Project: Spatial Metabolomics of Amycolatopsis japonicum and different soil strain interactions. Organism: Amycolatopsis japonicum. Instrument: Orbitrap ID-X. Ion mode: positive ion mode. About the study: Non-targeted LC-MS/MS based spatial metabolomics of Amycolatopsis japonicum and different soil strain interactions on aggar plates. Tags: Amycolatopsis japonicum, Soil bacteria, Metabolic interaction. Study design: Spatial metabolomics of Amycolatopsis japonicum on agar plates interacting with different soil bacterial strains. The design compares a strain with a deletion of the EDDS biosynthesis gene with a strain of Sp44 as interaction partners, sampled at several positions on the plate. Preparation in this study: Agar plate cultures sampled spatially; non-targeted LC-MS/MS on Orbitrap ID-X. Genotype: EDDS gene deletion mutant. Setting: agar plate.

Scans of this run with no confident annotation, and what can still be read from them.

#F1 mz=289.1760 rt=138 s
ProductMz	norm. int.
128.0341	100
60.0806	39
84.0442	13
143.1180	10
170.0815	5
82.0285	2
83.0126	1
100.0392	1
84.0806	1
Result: Ion formula probably C13H25N2O5+. Estimated probability 0.57.
Peak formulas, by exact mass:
- 170.0815 = C8H12NO3+ loss of C5H13NO2
- 143.1180 = C7H15N2O+ loss of C6H10O4
- 128.0341 = C5H6NO3+ loss of C8H19NO2
- 84.0442 = C4H6NO+
- 60.0806 = C3H10N+

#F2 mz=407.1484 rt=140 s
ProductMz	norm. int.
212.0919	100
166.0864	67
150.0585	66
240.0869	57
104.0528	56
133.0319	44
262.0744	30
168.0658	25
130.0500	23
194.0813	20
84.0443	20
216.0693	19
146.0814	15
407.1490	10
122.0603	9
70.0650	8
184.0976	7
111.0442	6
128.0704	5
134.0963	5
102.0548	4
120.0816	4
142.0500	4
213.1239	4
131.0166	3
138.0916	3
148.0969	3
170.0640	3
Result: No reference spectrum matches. Formula candidates: C16H27N2O8S+ (97% of fragment height). If right, neutral C16H26N2O8S, [M+H]+. If C16H27N2O8S+: fragment formulas: 262.0744 C10H16NO5S+, 240.0869 C11H14NO5+, 216.0693 C9H14NO3S+, 212.0919 C10H14NO4+, 194.0813 C10H12NO3+, 184.0976 C9H14NO3+, 168.0658 C8H10NO3+, 166.0864 C9H12NO2+, 150.0585 C5H12NO2S+, 146.0814 C6H12NO3+, 134.0963 C9H12N+, 133.0319 C5H9O2S+, 130.0500 C5H8NO3+, 128.0704 C6H10NO2+, 122.0603 C7H8NO+, 111.0442 C6H7O2+, 104.0528 C4H10NS+, 102.0548 C4H8NO2+, 84.0443 C4H6NO+, 70.0650 C4H8N+.

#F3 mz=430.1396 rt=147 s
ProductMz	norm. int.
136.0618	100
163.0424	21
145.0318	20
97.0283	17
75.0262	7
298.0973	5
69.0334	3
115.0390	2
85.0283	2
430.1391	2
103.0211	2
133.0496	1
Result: C16H24N5O7S+; most likely C16H23N5O7S as [M+H]+. No structure assigned. Estimated probability 0.89.
Peak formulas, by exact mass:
- 430.1391 = C16H24N5O7S+ (precursor)
- 298.0973 = C11H16N5O3S+ loss of C5H8O4
- 163.0424 = C6H11O3S+
- 145.0318 = C6H9O2S+
- 136.0618 = C5H6N5+
- 97.0283 = C5H5O2+
- 75.0262 = C3H7S+
Ranked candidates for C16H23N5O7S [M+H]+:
- CSCC1OC(n2cnc3c(NC4OC(CO)C(O)C4O)ncnc32)C(O)C1O (in silico), p=0.20
- something else, p=0.80

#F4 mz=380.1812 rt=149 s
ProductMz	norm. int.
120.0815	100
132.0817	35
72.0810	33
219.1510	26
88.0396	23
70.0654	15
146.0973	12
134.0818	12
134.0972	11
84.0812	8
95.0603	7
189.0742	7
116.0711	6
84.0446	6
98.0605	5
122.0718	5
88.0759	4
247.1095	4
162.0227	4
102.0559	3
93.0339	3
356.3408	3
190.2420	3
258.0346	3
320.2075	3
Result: Tentatively Phe-Asp-Val, CC(C)C(NC(=O)C(CC(=O)O)NC(=O)C(N)Cc1ccccc1)C(=O)O or a related isomer (C18H25N3O6, [M+H]+). Estimated probability 0.51.
Peak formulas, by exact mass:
- 134.0972 = C9H12N+
- 134.0818 = C5H12NO3+
- 122.0718 = C6H8N3+
- 120.0815 = C8H10N+
- 116.0711 = C5H10NO2+
- 98.0605 = C5H8NO+
- 95.0603 = C5H7N2+
- 88.0759 = C4H10NO+
- 88.0396 = C3H6NO2+
- 84.0812 = C5H10N+
- 84.0446 = C4H6NO+
- 72.0810 = C4H10N+
- 70.0654 = C4H8N+

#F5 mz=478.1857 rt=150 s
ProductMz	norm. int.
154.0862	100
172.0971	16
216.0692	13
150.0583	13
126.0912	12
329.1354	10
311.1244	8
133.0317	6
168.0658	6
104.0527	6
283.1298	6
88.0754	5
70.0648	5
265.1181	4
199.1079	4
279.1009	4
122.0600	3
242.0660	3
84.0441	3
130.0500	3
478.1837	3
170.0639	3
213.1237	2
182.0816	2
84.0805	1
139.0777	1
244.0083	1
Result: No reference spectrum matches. Formula candidates: C19H32N3O9S+ (96% of fragment height). Fragments with one fitting formula: 172.0971 C8H14NO3+, 168.0658 C8H10NO3+, 154.0862 C8H12NO2+, 126.0912 C7H12NO+, 88.0754 C4H10NO+.

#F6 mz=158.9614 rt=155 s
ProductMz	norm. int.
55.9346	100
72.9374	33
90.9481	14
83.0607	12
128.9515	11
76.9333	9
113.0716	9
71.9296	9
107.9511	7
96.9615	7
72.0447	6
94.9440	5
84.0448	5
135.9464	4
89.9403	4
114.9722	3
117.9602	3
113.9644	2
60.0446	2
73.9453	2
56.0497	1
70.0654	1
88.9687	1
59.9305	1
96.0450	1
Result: Reads as inorganic or metal-containing ion. Estimated probability 0.80.

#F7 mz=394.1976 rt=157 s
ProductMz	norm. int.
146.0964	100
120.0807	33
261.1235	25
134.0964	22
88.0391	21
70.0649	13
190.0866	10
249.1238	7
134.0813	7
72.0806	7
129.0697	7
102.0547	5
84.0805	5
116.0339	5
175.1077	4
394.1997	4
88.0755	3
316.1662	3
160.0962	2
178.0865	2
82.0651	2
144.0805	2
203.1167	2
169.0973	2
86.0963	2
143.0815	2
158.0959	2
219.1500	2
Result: Ion formula probably C19H28N3O6+. Estimated probability 0.51.
Peak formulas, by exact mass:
- 394.1997 = C19H28N3O6+ (precursor)
- 261.1235 = C14H17N2O3+ loss of C5H11NO3
- 249.1238 = C13H17N2O3+ loss of C6H11NO3
- 190.0866 = C11H12NO2+
- 146.0964 = C10H12N+
- 134.0964 = C9H12N+
- 134.0813 = C5H12NO3+
- 129.0697 = C10H9+
- 120.0807 = C8H10N+
- 116.0339 = C4H6NO3+
- 102.0547 = C4H8NO2+
- 88.0391 = C3H6NO2+
- 84.0805 = C5H10N+
- 72.0806 = C4H10N+
- 70.0649 = C4H8N+

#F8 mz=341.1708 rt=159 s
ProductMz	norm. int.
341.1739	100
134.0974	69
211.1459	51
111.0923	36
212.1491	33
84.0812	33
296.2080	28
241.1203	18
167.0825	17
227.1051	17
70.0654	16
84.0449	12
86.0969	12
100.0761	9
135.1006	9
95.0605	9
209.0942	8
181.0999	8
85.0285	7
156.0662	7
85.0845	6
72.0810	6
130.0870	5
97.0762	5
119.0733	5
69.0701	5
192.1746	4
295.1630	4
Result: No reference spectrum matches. No formula scored well. Fragments with one fitting formula: 100.0761 C5H10NO+, 97.0762 C5H9N2+, 95.0605 C5H7N2+, 86.0969 C5H12N+, 85.0285 C4H5O2+, 84.0812 C5H10N+, 84.0449 C4H6NO+, 72.0810 C4H10N+, 70.0654 C4H8N+, 69.0701 C5H9+.

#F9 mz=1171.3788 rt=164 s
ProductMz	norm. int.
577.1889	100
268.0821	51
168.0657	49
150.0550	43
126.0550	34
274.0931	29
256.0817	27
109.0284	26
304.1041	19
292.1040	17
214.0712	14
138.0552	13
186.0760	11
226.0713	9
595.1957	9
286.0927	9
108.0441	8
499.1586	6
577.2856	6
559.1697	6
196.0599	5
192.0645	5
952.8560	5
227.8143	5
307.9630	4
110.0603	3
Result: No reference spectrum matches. No formula scored well. Fragments with one fitting formula: 168.0657 C8H10NO3+, 138.0552 C7H8NO2+, 126.0550 C6H8NO2+, 109.0284 C6H5O2+, 108.0441 C6H6NO+.

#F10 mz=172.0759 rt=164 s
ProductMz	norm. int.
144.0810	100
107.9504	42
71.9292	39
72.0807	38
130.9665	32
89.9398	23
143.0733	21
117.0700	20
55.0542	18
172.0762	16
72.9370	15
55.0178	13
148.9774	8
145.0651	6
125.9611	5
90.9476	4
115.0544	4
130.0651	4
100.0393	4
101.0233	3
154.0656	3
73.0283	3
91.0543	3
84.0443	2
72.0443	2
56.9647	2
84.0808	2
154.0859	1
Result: Ion formula C11H10NO+; adduct and structure open. This scan alone may not settle the call.

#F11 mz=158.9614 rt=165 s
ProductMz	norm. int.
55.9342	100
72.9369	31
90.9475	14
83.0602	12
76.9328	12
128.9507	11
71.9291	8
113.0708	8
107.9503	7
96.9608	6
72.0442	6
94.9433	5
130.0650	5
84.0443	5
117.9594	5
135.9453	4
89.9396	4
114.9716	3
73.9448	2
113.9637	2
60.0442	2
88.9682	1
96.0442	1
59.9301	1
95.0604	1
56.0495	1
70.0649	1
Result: Reads as inorganic or metal-containing ion. Estimated probability 0.80.

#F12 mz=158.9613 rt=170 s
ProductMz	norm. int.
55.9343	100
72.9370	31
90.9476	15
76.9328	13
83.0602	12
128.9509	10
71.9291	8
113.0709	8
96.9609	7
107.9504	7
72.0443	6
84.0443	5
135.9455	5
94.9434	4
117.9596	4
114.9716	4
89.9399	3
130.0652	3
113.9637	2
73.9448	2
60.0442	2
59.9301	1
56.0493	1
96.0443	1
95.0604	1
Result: Reads as inorganic or metal-containing ion. Estimated probability 0.80.

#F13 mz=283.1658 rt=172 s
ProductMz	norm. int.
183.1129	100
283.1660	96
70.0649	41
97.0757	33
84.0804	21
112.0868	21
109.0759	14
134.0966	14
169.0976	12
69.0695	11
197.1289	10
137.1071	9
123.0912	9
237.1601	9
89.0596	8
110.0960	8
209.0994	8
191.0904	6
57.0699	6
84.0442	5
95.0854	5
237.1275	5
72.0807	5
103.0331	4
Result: Ion formula C14H23N2O4+; adduct and structure open. This scan alone may not settle the call. Estimated probability 0.94.
Peak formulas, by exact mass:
- 283.1660 = C14H23N2O4+ (precursor)
- 237.1601 = C13H21N2O2+ loss of CH2O2
- 197.1289 = C10H17N2O2+ loss of C4H6O2
- 183.1129 = C9H15N2O2+ loss of C5H8O2
- 169.0976 = C8H13N2O2+ loss of C6H10O2
- 137.1071 = C8H13N2+ loss of C6H10O4
- 134.0966 = C9H12N+ loss of C5H11NO4
- 123.0912 = C7H11N2+ loss of C7H12O4
- 110.0960 = C7H12N+ loss of C7H11NO4
- 109.0759 = C6H9N2+ loss of C8H14O4
- 97.0757 = C5H9N2+ loss of C9H14O4
- 95.0854 = C7H11+ loss of C7H12N2O4
- 84.0804 = C5H10N+ loss of C9H13NO4
- 84.0442 = C4H6NO+ loss of C10H17NO3
- 72.0807 = C4H10N+
- 70.0649 = C4H8N+
- 69.0695 = C5H9+
- 57.0699 = C4H9+

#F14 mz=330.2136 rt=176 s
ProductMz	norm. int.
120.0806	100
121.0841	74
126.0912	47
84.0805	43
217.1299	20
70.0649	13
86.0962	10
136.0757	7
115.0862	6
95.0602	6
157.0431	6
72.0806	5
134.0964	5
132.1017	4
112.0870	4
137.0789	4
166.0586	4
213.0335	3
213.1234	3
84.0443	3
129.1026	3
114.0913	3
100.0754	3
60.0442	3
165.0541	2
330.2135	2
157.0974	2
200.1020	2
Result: C14H28N5O4+; most likely C14H27N5O4 as [M+H]+. No structure assigned. This scan alone may not settle the call. Estimated probability 0.79.
Peak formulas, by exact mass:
- 330.2135 = C14H28N5O4+ (precursor)
- 217.1299 = C8H17N4O3+ loss of C6H11NO
- 136.0757 = C8H10NO+ loss of C6H18N4O3
- 134.0964 = C9H12N+ loss of C5H16N4O4
- 132.1017 = C6H14NO2+ loss of C8H14N4O2
- 126.0912 = C7H12NO+
- 120.0806 = C8H10N+
- 115.0862 = C5H11N2O+
- 95.0602 = C5H7N2+
- 86.0962 = C5H12N+
- 84.0805 = C5H10N+
- 72.0806 = C4H10N+
- 70.0649 = C4H8N+

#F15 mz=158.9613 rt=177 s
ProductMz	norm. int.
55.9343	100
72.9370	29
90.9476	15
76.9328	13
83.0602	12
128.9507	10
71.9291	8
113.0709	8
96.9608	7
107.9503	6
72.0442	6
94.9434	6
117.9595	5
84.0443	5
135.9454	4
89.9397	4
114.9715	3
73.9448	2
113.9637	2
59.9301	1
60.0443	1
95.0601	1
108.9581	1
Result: Reads as inorganic or metal-containing ion. Estimated probability 0.80.

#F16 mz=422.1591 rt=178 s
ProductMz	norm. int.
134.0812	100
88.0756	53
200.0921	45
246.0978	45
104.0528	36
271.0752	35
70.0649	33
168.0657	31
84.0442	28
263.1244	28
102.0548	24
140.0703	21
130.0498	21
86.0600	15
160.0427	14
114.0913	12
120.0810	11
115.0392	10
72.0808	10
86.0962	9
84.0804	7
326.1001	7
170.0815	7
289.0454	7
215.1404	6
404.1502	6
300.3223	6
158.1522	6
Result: C16H28N3O8S+; most likely C16H27N3O8S as [M+H]+. No structure assigned. This scan alone may not settle the call. Estimated probability 0.71.
Peak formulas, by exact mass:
- 326.1001 = C10H20N3O7S+ loss of C6H8O
- 271.0752 = C11H15N2O4S+ loss of C5H13NO4
- 263.1244 = C10H19N2O6+ loss of C6H9NO2S
- 246.0978 = C10H16NO6+ loss of C6H12N2O2S
- 200.0921 = C9H14NO4+
- 170.0815 = C8H12NO3+
- 168.0657 = C8H10NO3+
- 160.0427 = C6H10NO2S+
- 140.0703 = C7H10NO2+
- 134.0812 = C5H12NO3+
- 130.0498 = C5H8NO3+
- 120.0810 = C8H10N+
- 115.0392 = C5H7O3+
- 114.0913 = C6H12NO+
- 104.0528 = C4H10NS+
- 102.0548 = C4H8NO2+
- 88.0756 = C4H10NO+
- 86.0962 = C5H12N+
- 86.0600 = C4H8NO+
- 84.0804 = C5H10N+
- 84.0442 = C4H6NO+
- 72.0808 = C4H10N+
- 70.0649 = C4H8N+

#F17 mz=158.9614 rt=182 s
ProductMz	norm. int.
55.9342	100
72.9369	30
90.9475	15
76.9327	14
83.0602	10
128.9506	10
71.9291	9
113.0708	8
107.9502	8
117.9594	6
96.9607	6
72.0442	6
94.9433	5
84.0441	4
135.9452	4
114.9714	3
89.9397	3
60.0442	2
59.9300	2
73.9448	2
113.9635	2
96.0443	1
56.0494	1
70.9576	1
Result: Reads as inorganic or metal-containing ion. Estimated probability 0.80.

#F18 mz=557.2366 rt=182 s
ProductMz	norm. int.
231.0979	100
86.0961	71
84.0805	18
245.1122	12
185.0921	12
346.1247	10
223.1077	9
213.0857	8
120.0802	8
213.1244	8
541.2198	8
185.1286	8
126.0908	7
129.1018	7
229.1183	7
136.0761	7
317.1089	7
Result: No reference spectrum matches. No formula scored well. Fragments with one fitting formula: 136.0761 C8H10NO+, 120.0802 C8H10N+, 86.0961 C5H12N+, 84.0805 C5H10N+.

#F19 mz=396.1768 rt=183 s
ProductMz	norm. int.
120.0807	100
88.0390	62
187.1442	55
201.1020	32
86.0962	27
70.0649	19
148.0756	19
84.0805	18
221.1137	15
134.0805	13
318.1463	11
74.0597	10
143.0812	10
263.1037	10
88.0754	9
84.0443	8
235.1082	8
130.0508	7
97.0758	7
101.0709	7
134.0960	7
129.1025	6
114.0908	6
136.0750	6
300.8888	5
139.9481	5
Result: C18H26N3O7+; most likely C18H25N3O7 as [M+H]+. No structure assigned. Estimated probability 0.75.
Peak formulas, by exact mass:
- 235.1082 = C12H15N2O3+ loss of C6H11NO4
- 221.1137 = C8H17N2O5+ loss of C10H9NO2
- 201.1020 = C12H13N2O+ loss of C6H13NO6
- 187.1442 = C9H19N2O2+
- 148.0756 = C9H10NO+
- 143.0812 = C6H11N2O2+
- 136.0750 = C8H10NO+
- 134.0960 = C9H12N+
- 134.0805 = C5H12NO3+
- 129.1025 = C6H13N2O+
- 120.0807 = C8H10N+
- 114.0908 = C6H12NO+
- 101.0709 = C4H9N2O+
- 97.0758 = C5H9N2+
- 88.0754 = C4H10NO+
- 88.0390 = C3H6NO2+
- 86.0962 = C5H12N+
- 84.0805 = C5H10N+
- 84.0443 = C4H6NO+
- 74.0597 = C3H8NO+
- 70.0649 = C4H8N+
